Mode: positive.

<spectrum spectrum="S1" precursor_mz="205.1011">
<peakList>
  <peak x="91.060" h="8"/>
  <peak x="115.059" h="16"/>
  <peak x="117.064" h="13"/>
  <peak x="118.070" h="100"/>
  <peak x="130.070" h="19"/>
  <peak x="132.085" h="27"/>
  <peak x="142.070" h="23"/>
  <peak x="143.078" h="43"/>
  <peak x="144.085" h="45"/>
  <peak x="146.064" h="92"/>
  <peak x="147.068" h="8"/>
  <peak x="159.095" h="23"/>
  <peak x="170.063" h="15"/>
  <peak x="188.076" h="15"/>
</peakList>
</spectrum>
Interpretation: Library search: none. Formula: undetermined. Precursor loses H2O + NH3 to 170.063, CH2O2 to 159.095, C2H5NO2 to 130.070. It comes off at 98 s.

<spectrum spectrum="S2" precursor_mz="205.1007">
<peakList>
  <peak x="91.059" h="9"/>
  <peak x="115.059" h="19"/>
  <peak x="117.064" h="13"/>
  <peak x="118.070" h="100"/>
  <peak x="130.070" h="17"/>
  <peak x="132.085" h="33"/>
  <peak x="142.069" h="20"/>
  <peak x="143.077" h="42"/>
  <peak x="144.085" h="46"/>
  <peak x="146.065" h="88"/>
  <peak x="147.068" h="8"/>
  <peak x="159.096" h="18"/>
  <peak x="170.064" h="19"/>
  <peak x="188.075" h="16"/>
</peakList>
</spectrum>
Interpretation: Ion C11H13N2O2+, likely [M+H]+ of C11H12N2O2; structure open. Some main peaks are unassigned, so the spectrum may be mixed. It comes off at 64 s.

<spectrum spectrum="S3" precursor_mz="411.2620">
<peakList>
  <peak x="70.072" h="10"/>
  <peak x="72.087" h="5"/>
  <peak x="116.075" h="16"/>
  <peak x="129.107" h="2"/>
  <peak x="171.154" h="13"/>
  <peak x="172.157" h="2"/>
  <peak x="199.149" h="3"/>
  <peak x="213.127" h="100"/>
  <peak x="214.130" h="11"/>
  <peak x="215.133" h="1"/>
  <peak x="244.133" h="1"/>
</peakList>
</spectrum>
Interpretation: Tentatively CC(C)C(N)C(=O)NC(C(=O)N1CCCC1C(=O)N1CCCC1C(=O)O)C(C)C or a related isomer (C20H34N4O5, [M+H]+). Likely class: Polypeptides. A better scan would help confirm this. Estimated probability 0.63. It comes off at 165 s.
Peaks: m/z 213.127 C15H17O+
Possible structures for C20H34N4O5 [M+H]+ (probability): CC(C)C(N)C(=O)NC(C(=O)N1CCCC1C(=O)N1CCCC1C(=O)O)C(C)C (63%); something else (37%)

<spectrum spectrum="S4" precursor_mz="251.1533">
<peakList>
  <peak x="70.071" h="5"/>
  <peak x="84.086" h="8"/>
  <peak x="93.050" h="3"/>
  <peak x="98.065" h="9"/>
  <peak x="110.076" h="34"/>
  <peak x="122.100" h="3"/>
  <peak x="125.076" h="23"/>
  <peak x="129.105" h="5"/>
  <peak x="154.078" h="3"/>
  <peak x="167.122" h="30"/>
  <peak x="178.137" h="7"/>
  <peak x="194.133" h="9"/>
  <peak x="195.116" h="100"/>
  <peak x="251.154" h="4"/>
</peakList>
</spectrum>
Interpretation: Ion formula probably C12H19N4O2+. A better scan would help confirm this. Some main peaks are unassigned, so the spectrum may be mixed. It comes off at 59 s.

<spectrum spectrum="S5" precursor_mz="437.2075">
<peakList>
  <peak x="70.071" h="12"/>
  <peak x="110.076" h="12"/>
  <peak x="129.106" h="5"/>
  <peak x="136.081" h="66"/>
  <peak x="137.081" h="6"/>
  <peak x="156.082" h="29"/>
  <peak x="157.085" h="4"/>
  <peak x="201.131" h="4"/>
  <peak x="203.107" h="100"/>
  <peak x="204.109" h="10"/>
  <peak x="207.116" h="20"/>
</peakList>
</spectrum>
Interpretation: Ion formula probably C20H29N4O7+. A better scan would help confirm this. Estimated probability 0.71. It comes off at 70 s.
Peaks: m/z 207.116 C16H15+; m/z 203.107 C13H15O2+; m/z 156.082 C11H10N+

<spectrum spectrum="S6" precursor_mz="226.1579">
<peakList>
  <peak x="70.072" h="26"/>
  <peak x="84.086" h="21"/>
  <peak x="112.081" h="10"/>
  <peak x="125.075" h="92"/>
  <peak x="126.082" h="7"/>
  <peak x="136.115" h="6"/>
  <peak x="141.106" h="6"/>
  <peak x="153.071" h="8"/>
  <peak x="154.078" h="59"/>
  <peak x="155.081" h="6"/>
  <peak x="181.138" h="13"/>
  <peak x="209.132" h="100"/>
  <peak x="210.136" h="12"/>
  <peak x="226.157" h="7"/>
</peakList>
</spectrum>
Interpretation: Ion formula probably C11H20N3O2+. A better scan would help confirm this. Some main peaks are unassigned, so the spectrum may be mixed. It comes off at 54 s.

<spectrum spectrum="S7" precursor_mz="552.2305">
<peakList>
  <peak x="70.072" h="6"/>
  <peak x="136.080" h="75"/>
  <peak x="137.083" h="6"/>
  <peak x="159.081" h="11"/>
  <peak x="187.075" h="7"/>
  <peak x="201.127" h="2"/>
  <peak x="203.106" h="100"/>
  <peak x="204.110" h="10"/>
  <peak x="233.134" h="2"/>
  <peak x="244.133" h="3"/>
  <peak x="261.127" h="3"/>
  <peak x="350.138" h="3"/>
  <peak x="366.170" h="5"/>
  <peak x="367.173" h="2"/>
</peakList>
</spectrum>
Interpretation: Tentatively CC(NC(=O)C(N)CC(=O)O)C(=O)NC(Cc1ccc(O)cc1)C(=O)N1CCCC1C(=O)NC(CO)C(=O)O or a related isomer (C24H33N5O10, [M+H]+). Likely class: Polypeptides. Estimated probability 0.55. It comes off at 157 s.
Peaks: m/z 366.170 C22H24NO4+; m/z 203.106 C13H15O2+; m/z 187.075 C12H11O2+; m/z 159.081 C11H11O+
Possible structures for C24H33N5O10 [M+H]+ (probability): CC(NC(=O)C(N)CC(=O)O)C(=O)NC(Cc1ccc(O)cc1)C(=O)N1CCCC1C(=O)NC(CO)C(=O)O (55%); something else (45%)

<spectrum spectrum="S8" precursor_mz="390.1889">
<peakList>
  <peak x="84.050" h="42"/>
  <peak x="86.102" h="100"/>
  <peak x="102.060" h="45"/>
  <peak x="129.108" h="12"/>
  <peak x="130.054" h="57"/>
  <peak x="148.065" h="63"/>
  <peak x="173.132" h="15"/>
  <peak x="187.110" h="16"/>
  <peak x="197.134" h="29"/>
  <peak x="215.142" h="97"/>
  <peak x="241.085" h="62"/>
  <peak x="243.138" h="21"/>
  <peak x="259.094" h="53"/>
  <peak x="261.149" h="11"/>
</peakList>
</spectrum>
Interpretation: Ion C16H28N3O8+, likely [M+H]+ of C16H27N3O8; structure open. A better scan would help confirm this. Estimated probability 0.91. It comes off at 64 s.
Peaks: m/z 259.094 C10H15N2O6+; m/z 241.085 C15H13O3+; m/z 173.132 C13H17+
Possible structures for C16H27N3O8 [M+H]+ (probability): Ile-Glu-Glu, CCC(C)C(N)C(=O)NC(CCC(=O)O)C(=O)NC(CCC(=O)O)C(=O)O (7%); Leu-Glu-Glu, CC(C)CC(N)C(=O)NC(CCC(=O)O)C(=O)NC(CCC(=O)O)C(=O)O (7%); something else (86%)

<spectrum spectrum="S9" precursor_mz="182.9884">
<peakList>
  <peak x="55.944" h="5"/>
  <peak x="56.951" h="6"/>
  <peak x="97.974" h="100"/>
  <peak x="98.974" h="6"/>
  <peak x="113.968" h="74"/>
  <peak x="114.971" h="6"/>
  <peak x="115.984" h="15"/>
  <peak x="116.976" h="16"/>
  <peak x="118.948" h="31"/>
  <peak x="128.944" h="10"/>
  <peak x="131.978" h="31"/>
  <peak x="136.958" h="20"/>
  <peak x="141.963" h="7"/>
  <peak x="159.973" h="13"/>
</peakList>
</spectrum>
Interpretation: Likely inorganic or metal-containing ion. A better scan would help confirm this. Estimated probability 0.68. It comes off at 8 s.

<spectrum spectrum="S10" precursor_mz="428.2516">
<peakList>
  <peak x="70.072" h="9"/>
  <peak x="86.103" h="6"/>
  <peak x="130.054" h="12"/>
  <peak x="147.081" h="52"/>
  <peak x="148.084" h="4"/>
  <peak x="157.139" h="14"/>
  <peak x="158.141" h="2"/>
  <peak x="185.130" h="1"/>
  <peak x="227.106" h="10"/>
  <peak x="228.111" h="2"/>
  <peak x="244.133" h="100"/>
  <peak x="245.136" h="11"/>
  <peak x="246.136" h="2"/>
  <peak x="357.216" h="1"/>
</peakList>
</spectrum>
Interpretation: Composition C19H34N5O6+; not identified further. A better scan would help confirm this. It comes off at 155 s.

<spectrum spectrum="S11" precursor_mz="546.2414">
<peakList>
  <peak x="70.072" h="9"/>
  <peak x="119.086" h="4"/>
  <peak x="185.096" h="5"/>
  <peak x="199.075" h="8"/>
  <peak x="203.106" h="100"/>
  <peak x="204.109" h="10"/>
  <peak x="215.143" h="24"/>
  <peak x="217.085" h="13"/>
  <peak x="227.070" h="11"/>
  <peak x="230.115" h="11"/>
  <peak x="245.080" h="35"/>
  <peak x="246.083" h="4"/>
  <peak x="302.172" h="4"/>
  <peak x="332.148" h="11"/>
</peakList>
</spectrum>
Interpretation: Ion C22H36N5O11+, likely [M+H]+ of C22H35N5O11; structure open. Estimated probability 0.89. It comes off at 150 s.
Peaks: m/z 302.172 C13H24N3O5+; m/z 227.070 C14H11O3+; m/z 217.085 C13H13O3+; m/z 215.143 C15H19O+; m/z 203.106 C13H15O2+; m/z 199.075 C13H11O2+; m/z 185.096 C13H13O+; m/z 119.086 C9H11+
Possible structures for C22H35N5O11 [M+H]+ (probability): CC(C)C(NC(=O)C(CCC(=O)O)NC(=O)C(N)CC(=O)O)C(=O)N1CCCC1C(=O)NC(CO)C(=O)O (in silico) (13%); CC(C)C(NC(=O)C(CC(=O)O)NC(=O)C(N)CCC(=O)O)C(=O)N1CCCC1C(=O)NC(CO)C(=O)O (in silico) (4%); something else (83%)

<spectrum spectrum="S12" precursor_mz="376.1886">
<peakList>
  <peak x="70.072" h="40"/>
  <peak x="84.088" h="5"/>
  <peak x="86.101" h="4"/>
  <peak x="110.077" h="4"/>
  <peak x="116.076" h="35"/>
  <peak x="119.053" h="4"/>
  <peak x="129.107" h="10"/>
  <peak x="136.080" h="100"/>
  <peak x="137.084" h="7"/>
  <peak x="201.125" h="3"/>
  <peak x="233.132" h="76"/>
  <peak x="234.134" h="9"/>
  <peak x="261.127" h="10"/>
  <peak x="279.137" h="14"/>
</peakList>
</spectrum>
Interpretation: Composition C19H26N3O5+; not identified further. Some main peaks are unassigned, so the spectrum may be mixed. It comes off at 161 s.

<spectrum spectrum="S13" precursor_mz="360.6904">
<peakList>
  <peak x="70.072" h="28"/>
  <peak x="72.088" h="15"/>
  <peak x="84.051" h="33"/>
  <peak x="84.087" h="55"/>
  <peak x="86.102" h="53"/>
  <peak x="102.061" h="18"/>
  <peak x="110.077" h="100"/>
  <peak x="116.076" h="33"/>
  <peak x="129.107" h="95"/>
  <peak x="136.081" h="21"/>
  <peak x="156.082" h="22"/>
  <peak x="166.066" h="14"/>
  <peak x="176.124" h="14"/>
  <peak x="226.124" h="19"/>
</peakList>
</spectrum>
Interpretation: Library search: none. Formula: undetermined. It comes off at 165 s.

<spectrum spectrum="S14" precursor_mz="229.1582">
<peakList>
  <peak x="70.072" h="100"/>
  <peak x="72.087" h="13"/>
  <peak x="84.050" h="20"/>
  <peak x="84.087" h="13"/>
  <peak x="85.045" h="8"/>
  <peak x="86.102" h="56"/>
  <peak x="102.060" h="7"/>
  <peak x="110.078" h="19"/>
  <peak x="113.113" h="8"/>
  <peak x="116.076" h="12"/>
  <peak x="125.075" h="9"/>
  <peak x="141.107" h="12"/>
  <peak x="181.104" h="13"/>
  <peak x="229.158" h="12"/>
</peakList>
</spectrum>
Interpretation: Ion formula probably C16H21O+. May be an in-source fragment. Some main peaks are unassigned, so the spectrum may be mixed. It comes off at 63 s.

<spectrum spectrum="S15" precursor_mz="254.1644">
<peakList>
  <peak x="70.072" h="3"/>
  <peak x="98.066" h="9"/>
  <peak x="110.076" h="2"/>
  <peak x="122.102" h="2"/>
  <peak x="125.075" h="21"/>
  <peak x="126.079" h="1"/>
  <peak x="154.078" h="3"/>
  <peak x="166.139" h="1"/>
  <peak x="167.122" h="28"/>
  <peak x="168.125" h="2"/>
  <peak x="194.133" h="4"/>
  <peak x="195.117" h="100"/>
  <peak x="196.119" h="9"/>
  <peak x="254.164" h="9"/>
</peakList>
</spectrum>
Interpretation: Ion formula probably C11H20N5O2+. A better scan would help confirm this. Some main peaks are unassigned, so the spectrum may be mixed. It comes off at 58 s.

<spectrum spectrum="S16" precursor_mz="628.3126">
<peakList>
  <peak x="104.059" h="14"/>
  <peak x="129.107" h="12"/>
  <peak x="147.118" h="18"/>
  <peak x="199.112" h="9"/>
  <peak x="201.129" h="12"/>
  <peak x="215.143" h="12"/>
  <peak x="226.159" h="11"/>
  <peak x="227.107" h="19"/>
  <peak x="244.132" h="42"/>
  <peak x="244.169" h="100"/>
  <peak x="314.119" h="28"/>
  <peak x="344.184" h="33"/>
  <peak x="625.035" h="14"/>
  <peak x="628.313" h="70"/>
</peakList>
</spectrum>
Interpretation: Ion C27H46N7O8S+, likely [M+H]+ of C27H45N7O8S; structure open. Estimated probability 0.81. It comes off at 164 s.
Peaks: m/z 628.313 C27H46N7O8S+ precursor; m/z 244.169 C16H22NO+; m/z 226.159 C16H20N+; m/z 215.143 C15H19O+; m/z 201.129 C14H17O+; m/z 199.112 C14H15O+
Possible structures for C27H45N7O8S [M+H]+ (probability): CSCCC(NC(=O)C(C)NC(=O)C1CCC(=O)N1)C(=O)NC(C)C(=O)N1CCCC1C(=O)NC(CCCCN)C(=O)O (in silico) (19%); something else (81%)

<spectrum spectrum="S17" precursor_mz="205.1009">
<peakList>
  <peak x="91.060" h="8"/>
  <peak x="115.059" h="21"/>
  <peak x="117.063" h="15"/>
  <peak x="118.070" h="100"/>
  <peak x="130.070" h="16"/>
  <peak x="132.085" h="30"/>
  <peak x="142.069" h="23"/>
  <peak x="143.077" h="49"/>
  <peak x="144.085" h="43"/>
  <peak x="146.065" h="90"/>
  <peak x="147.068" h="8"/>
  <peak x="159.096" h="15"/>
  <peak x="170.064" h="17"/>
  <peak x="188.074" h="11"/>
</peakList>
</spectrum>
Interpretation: Ion C11H13N2O2+, likely [M+H]+ of C11H12N2O2; structure open. Some main peaks are unassigned, so the spectrum may be mixed. It comes off at 147 s.

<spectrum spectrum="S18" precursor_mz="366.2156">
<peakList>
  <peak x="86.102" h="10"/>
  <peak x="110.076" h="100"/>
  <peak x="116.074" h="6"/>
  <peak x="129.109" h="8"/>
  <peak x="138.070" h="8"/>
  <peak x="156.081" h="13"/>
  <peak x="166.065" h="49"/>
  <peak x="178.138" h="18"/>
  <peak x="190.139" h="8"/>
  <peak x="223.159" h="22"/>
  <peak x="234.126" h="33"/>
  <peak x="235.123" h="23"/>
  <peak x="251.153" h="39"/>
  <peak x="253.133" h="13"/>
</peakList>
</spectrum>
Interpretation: Ion C17H28N5O4+, likely [M+H]+ of C17H27N5O4; structure open. A better scan would help confirm this. Estimated probability 0.92. It comes off at 62 s.
Peaks: m/z 253.133 C16H17N2O+; m/z 235.123 C16H15N2+; m/z 166.065 C12H8N+; m/z 156.081 C11H10N+
Possible structures for C17H27N5O4 [M+H]+ (probability): CC(C)CC(N)C(=O)NC(Cc1cnc[nH]1)C(=O)N1CCCC1C(=O)O (42%); CCC(C)C(N)C(=O)NC(Cc1cnc[nH]1)C(=O)N1CCCC1C(=O)O (10%); something else (48%)

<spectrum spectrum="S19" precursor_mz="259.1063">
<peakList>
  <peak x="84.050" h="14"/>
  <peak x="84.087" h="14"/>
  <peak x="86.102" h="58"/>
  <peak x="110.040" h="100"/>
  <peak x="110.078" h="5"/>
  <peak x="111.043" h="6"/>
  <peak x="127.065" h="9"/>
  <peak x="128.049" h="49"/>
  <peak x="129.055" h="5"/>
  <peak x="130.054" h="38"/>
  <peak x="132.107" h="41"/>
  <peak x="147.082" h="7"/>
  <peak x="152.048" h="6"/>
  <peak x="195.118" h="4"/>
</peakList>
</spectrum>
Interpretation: Ion formula probably C9H15N4O5+. Some main peaks are unassigned, so the spectrum may be mixed. It comes off at 46 s.

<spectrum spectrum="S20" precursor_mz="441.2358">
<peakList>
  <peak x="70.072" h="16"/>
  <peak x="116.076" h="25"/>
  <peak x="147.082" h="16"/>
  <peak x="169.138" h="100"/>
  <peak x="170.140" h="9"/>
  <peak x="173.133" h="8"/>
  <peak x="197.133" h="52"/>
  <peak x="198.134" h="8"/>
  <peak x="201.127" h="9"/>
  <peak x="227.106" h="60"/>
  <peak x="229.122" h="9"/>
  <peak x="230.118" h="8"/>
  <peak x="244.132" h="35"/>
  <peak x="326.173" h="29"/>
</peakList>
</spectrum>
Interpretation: Ion C20H33N4O7+, likely [M+H]+ of C20H32N4O7; structure open. A better scan would help confirm this. Estimated probability 0.92. It comes off at 157 s.
Peaks: m/z 244.132 C15H18NO2+; m/z 230.118 C14H16NO2+; m/z 229.122 C15H17O2+; m/z 227.106 C15H15O2+; m/z 201.127 C14H17O+; m/z 197.133 C15H17+; m/z 173.133 C13H17+; m/z 147.082 C10H11O+
Possible structures for C20H32N4O7 [M+H]+ (probability): CC(C)C(NC(=O)C1CCCN1)C(=O)NC(CCC(=O)O)C(=O)N1CCCC1C(=O)O (in silico) (13%); something else (87%)

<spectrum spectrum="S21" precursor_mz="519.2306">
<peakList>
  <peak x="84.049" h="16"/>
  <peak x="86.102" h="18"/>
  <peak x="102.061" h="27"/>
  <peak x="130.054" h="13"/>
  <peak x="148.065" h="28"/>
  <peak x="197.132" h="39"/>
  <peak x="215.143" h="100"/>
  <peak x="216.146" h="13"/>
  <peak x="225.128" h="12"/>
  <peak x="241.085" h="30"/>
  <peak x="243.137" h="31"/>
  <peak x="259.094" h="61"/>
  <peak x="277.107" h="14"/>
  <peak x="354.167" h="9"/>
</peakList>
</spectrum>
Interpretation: Ion C21H35N4O11+, likely [M+H]+ of C21H34N4O11; structure open. A better scan would help confirm this. Estimated probability 0.90. It comes off at 145 s.
Peaks: m/z 354.167 C16H24N3O6+; m/z 259.094 C10H15N2O6+; m/z 243.137 C16H19O2+; m/z 241.085 C15H13O3+; m/z 225.128 C16H17O+; m/z 215.143 C15H19O+; m/z 197.132 C15H17+
Possible structures for C21H34N4O11 [M+H]+ (probability): CC(C)CC(NC(=O)C(N)CCC(=O)O)C(=O)NC(CCC(=O)O)C(=O)NC(CCC(=O)O)C(=O)O (in silico) (12%); something else (88%)

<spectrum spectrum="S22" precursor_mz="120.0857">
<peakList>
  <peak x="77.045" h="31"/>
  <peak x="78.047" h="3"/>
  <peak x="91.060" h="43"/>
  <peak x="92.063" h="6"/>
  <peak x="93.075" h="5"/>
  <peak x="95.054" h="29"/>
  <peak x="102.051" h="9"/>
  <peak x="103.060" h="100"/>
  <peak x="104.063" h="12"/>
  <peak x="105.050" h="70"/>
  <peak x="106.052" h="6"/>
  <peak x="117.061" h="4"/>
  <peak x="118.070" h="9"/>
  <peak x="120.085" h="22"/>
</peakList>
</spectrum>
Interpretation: Ion formula probably C5H14NS+. The call may need more than this one scan. Some main peaks are unassigned, so the spectrum may be mixed. It comes off at 60 s.

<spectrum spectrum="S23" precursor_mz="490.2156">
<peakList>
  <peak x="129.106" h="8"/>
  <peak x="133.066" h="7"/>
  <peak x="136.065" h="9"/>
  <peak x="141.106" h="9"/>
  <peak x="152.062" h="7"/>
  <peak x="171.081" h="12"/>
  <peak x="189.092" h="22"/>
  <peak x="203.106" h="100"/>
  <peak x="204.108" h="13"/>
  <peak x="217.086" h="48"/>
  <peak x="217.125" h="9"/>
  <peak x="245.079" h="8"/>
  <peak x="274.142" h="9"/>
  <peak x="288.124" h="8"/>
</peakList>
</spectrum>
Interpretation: Ion formula probably C19H32N5O10+. Estimated probability 0.69. It comes off at 57 s.
Peaks: m/z 288.124 C16H18NO4+; m/z 217.086 C13H13O3+; m/z 203.106 C13H15O2+; m/z 189.092 C12H13O2+; m/z 171.081 C12H11O+; m/z 133.066 C9H9O+

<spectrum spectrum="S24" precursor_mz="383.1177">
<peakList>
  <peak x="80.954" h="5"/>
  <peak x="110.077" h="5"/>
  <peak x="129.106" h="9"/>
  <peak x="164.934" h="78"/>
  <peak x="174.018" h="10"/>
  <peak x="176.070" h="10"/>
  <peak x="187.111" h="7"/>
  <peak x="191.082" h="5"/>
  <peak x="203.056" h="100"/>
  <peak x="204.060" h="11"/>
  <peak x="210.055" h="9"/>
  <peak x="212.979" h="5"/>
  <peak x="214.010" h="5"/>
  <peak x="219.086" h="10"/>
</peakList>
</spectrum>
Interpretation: Ion formula probably C12H24NaO12+. A better scan would help confirm this. Estimated probability 0.84. It comes off at 26 s.
Peaks: m/z 219.086 C9H15O6+; m/z 203.056 C8H11O6+

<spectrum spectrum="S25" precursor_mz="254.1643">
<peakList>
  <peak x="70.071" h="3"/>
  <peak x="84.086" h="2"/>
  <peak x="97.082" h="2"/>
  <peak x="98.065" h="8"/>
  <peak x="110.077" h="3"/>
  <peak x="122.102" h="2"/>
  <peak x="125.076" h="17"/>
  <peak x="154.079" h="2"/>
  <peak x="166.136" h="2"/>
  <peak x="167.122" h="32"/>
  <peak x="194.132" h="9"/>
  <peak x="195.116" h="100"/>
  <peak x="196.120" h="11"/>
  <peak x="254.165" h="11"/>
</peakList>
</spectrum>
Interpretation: Ion formula probably C11H20N5O2+. A better scan would help confirm this. Some main peaks are unassigned, so the spectrum may be mixed. It comes off at 28 s.

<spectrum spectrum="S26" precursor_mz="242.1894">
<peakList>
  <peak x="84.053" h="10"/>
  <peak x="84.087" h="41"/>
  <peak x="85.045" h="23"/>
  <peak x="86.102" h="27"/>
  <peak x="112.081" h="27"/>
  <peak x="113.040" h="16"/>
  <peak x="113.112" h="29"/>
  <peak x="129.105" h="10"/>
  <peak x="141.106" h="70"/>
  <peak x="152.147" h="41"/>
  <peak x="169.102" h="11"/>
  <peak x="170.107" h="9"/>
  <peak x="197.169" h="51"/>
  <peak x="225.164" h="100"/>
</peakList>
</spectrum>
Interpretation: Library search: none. Formula: undetermined. It comes off at 67 s.

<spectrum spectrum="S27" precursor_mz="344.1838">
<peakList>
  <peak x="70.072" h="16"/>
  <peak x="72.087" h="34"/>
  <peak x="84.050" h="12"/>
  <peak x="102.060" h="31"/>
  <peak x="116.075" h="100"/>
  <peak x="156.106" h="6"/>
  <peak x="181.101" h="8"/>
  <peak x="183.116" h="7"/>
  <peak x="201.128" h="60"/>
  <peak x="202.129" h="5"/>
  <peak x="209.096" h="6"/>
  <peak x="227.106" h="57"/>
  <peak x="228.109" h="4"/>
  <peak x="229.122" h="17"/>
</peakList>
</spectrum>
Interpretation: Ion formula probably C15H26N3O6+. Some main peaks are unassigned, so the spectrum may be mixed. It comes off at 63 s.

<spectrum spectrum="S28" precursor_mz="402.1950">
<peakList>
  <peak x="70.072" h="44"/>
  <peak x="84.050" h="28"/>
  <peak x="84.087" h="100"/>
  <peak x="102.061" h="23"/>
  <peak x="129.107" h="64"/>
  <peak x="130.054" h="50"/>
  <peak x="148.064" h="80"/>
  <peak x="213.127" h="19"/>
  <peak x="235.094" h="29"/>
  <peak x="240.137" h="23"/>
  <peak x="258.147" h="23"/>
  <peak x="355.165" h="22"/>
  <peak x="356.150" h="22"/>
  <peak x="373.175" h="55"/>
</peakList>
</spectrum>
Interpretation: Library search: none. Formula: undetermined. Precursor loses C2H6O to 356.150. It comes off at 152 s.

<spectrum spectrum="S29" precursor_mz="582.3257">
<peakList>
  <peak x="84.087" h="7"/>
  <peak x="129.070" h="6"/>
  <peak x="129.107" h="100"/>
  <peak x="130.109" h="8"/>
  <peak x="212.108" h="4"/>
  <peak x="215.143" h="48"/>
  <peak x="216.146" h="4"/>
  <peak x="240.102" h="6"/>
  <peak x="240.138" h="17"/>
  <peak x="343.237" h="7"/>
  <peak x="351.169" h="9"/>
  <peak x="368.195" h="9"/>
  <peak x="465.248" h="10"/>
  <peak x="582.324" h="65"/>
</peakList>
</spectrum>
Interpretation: Ion C26H44N7O8+, likely [M+H]+ of C26H43N7O8; structure open. It comes off at 149 s.

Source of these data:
Organism: Staphylococcus aureus
Instrument: maXis
Study design: Untargeted metabolomics of Staphylococcus aureus grown in cation-adjusted Mueller-Hinton broth (CA-MHB) as part of an antimicrobial resistance metabolomics project.
Preparation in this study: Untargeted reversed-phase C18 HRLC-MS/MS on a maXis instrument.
Method: RP-C18 untargeted HRLC-MS/MS, maXis
Medium: CA-MHB
Dataset: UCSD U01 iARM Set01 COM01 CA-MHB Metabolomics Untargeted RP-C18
Tags: UCSD U01
